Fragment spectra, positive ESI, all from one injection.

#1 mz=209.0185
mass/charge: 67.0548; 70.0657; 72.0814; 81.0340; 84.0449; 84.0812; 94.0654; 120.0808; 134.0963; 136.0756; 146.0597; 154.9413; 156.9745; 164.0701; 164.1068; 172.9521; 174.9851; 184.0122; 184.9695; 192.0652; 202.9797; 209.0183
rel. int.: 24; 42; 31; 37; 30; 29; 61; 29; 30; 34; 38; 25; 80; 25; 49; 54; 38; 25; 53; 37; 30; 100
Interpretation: Low-mass fragments fit 84.0449 C4H6NO+. Possible markers: 84.0449 (glutamate or glutamine fragment). Eluted at 0.4 min.

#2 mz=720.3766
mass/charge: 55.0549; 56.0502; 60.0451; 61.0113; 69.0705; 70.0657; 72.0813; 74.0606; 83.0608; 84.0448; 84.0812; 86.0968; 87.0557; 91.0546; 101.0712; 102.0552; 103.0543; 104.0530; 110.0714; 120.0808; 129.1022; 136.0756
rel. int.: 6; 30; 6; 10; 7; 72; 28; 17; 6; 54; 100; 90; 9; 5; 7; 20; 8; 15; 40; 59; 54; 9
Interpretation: Low-mass fragments fit 120.0808 C8H10N+, 110.0714 C5H8N3+, 103.0543 C8H7+, 102.0552 C4H8NO2+, 101.0712 C4H9N2O+, 91.0546 C7H7+, 87.0557 C3H7N2O+, 86.0968 C5H12N+, 84.0812 C5H10N+, 84.0448 C4H6NO+, 83.0608 C4H7N2+, 74.0606 C3H8NO+, 72.0813 C4H10N+, 70.0657 C4H8N+, 69.0705 C5H9+, 60.0451 C2H6NO+, 56.0502 C3H6N+, 55.0549 C4H7+. Possible markers: 120.0808 (phenylalanine immonium), 110.0714 (histidine immonium), 86.0968 (leucine or isoleucine immonium). Eluted at 2.4 min.

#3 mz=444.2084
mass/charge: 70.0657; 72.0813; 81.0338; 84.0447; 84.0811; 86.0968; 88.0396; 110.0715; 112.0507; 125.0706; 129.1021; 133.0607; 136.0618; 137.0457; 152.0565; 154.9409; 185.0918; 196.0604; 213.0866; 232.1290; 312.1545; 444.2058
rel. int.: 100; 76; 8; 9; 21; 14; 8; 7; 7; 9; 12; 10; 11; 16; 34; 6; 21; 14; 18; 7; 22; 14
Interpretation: C18H30N5O8+; most likely C18H29N5O8 as [M+H]+. No structure assigned. This scan alone may not settle the call. Eluted at 0.5 min.
Peaks:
  70.0657 = C4H8N+
  72.0813 = C4H10N+
  81.0338 = C5H5O+
  84.0447 = C4H6NO+
  84.0811 = C5H10N+
  86.0968 = C5H12N+
  88.0396 = C3H6NO2+
  110.0715 = C5H8N3+
  112.0507 = C4H6N3O+
  125.0706 = C6H9N2O+
  129.1021 = C6H13N2O+
  133.0607 = C4H9N2O3+
  136.0618 = C5H6N5+
  185.0918 = C8H13N2O3+
  196.0604 = C9H10NO4+
  213.0866 = C9H13N2O4+
  232.1290 = C9H18N3O4+
  312.1545 = C14H22N3O5+
  444.2058 = precursor
Structure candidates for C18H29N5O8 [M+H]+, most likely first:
  CC(C)C(NC(=O)C1CCCN1C(=O)C(N)CC(=O)O)C(=O)NC(CC(N)=O)C(=O)O (in silico), p=16%
  other, p=84%

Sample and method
Sample origin: Mus musculus
MS platform: Q Exactive Plus
Study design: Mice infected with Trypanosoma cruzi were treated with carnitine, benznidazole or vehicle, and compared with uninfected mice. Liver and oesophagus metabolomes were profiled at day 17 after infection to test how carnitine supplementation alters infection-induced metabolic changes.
Treatment: infected, benznidazole
Strain: C3H/HeJ
Time: 17 days after infection
Material: oesophagus
Method: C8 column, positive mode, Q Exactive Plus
Health: acute Chagas disease
Study: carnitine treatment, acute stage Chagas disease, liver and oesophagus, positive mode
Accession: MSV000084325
